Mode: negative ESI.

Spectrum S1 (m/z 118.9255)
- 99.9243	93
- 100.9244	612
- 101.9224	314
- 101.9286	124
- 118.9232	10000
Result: Likely inorganic or metal-containing ion. Confidence 0.80. The spectrum may be mixed. RT = 40.1 min CE 21.5.

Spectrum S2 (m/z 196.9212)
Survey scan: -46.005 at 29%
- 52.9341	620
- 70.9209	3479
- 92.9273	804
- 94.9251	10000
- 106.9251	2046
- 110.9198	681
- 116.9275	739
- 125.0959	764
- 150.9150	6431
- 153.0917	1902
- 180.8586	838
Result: Likely inorganic or metal-containing ion. A better scan would help confirm this. Confidence 0.78. RT = 40.1 min CE 21.5.

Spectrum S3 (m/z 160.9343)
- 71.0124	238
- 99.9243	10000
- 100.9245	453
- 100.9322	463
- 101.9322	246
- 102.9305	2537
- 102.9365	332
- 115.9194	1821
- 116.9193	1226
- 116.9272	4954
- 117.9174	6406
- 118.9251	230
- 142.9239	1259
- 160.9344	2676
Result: Likely inorganic or metal-containing ion. Confidence 0.80. The spectrum may be mixed. RT = 40.1 min CE 21.5.

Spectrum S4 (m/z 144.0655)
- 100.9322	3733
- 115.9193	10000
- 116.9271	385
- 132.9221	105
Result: Likely inorganic or metal-containing ion. Confidence 0.80. RT = 40.1 min CE 21.5.

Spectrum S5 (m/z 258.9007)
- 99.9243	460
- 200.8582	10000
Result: Likely inorganic or metal-containing ion. A better scan would help confirm this. Confidence 0.78. RT = 40.1 min CE 21.5.

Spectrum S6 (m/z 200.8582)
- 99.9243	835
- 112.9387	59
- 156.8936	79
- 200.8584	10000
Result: Likely inorganic or metal-containing ion. Confidence 0.80. RT = 40.1 min CE 21.5.

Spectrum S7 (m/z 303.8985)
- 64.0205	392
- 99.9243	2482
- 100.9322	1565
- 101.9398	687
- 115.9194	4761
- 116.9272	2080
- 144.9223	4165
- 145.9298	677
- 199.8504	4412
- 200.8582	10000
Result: Likely inorganic or metal-containing ion. Confidence 0.80. RT = 40.1 min CE 21.5.

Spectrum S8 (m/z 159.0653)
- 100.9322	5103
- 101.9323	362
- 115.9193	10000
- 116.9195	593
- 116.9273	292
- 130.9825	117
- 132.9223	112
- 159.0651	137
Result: Likely inorganic or metal-containing ion. Confidence 0.80. The spectrum may be mixed. RT = 40.2 min CE 21.5.

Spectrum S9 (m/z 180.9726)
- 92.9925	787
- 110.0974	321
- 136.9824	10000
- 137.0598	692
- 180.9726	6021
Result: Likely inorganic or metal-containing ion. Confidence 0.80. RT = 40.2 min CE 21.5.

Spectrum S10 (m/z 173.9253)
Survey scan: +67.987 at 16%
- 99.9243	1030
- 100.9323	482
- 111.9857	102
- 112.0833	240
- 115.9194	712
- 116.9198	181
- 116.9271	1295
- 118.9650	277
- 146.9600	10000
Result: Likely inorganic or metal-containing ion. Confidence 0.80. RT = 40.2 min CE 21.5.

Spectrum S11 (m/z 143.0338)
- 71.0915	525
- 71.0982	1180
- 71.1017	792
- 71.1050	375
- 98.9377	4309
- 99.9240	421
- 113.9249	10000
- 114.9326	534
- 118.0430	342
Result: Likely inorganic or metal-containing ion. Confidence 0.80. The spectrum may be mixed. RT = 40.2 min CE 21.5.

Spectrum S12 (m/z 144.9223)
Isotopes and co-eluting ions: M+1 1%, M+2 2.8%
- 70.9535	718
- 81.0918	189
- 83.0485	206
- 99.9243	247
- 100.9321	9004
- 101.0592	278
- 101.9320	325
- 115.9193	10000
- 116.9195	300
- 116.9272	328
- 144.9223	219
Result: Likely inorganic or metal-containing ion. Confidence 0.80. RT = 40.2 min CE 21.5.

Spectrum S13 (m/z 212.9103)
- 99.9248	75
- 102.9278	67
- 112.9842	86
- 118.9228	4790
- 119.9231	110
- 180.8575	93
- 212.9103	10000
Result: Likely inorganic or metal-containing ion. Confidence 0.80. RT = 40.2 min CE 21.5.

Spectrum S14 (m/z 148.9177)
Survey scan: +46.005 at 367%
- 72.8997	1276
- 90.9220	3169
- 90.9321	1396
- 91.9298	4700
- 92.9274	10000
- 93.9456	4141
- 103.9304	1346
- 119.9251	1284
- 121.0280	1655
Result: Likely inorganic or metal-containing ion. Confidence 0.80. RT = 40.2 min CE 21.5.

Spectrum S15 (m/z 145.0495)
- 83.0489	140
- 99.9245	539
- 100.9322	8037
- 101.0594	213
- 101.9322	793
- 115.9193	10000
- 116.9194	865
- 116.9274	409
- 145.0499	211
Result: Likely inorganic or metal-containing ion. Confidence 0.80. The spectrum may be mixed. RT = 40.2 min CE 21.5.

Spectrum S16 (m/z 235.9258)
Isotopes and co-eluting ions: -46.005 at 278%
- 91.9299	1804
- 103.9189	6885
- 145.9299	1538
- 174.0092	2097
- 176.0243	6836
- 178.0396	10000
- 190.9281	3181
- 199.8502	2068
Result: Likely inorganic or metal-containing ion. Confidence 0.80. RT = 40.2 min CE 21.5.

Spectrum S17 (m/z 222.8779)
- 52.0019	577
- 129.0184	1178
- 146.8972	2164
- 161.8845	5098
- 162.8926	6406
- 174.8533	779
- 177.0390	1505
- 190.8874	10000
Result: Likely inorganic or metal-containing ion. Confidence 0.80. RT = 40.2 min CE 21.5.

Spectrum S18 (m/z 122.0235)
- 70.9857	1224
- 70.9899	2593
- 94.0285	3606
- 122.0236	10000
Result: Likely inorganic or metal-containing ion. A better scan would help confirm this. Confidence 0.78. RT = 40.2 min CE 21.5.

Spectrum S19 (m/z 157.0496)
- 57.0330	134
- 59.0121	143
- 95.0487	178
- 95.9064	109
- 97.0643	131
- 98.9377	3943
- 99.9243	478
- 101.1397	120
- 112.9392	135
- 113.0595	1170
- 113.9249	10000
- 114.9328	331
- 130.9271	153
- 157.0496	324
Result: Likely inorganic or metal-containing ion. Confidence 0.80. The spectrum may be mixed. RT = 40.2 min CE 21.5.

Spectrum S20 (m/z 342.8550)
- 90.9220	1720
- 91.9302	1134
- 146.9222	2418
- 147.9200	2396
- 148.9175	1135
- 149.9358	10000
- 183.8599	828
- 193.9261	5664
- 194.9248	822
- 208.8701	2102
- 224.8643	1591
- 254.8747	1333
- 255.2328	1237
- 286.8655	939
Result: Likely inorganic or metal-containing ion. Confidence 0.80. RT = 40.2 min CE 21.5.

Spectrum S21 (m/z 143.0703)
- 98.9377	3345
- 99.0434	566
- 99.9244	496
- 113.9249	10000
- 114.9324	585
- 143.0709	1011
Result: Likely inorganic or metal-containing ion. Confidence 0.80. The spectrum may be mixed. RT = 40.2 min CE 21.5.

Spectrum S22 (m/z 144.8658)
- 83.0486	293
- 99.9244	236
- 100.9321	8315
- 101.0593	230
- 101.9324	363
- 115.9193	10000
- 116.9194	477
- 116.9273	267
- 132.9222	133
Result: Likely inorganic or metal-containing ion. Confidence 0.80. The spectrum may be mixed. RT = 40.2 min CE 21.5.

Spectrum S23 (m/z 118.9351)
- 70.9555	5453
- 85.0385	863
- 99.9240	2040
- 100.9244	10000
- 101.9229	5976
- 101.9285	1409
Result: Likely inorganic or metal-containing ion. Confidence 0.80. The spectrum may be mixed. RT = 40.2 min CE 21.5.

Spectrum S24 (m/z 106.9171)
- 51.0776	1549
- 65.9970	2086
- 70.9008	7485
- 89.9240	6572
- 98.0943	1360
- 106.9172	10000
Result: Likely inorganic or metal-containing ion. Confidence 0.80. RT = 40.2 min CE 21.5.

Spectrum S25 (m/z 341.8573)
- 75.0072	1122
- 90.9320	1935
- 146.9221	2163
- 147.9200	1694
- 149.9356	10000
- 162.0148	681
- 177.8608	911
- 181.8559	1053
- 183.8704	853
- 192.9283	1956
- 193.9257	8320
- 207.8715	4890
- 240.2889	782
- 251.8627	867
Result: Likely inorganic or metal-containing ion. Confidence 0.80. RT = 40.2 min CE 21.5.

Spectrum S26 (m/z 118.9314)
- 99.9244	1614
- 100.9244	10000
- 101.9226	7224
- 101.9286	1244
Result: Likely inorganic or metal-containing ion. Confidence 0.80. The spectrum may be mixed. RT = 40.2 min CE 21.5.

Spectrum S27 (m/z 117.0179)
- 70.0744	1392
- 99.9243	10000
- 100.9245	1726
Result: Likely inorganic or metal-containing ion. A better scan would help confirm this. Confidence 0.78. The spectrum may be mixed. RT = 40.2 min CE 21.5.

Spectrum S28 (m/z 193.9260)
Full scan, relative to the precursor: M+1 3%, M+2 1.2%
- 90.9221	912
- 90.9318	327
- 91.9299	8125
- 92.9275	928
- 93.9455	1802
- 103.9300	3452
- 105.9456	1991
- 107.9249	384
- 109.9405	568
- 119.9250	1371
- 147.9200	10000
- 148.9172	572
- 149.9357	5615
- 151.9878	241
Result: Likely inorganic or metal-containing ion. Confidence 0.80. RT = 40.2 min CE 21.5.

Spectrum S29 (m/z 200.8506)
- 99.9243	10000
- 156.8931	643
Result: Likely inorganic or metal-containing ion. A better scan would help confirm this. Confidence 0.76. The spectrum may be mixed. RT = 40.3 min CE 21.5.

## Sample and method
Species: Solanum lycopersicum
MS platform: Thermo Q Exactive Plus Orbitrap
Study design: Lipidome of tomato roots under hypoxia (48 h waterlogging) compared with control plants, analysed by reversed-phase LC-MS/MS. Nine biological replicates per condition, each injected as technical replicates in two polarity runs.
Treatment: control (no waterlogging)
Strain: Moneymaker
Method: C30 reversed phase, negative mode
Extract: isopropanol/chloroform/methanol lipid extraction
Material: roots
Title: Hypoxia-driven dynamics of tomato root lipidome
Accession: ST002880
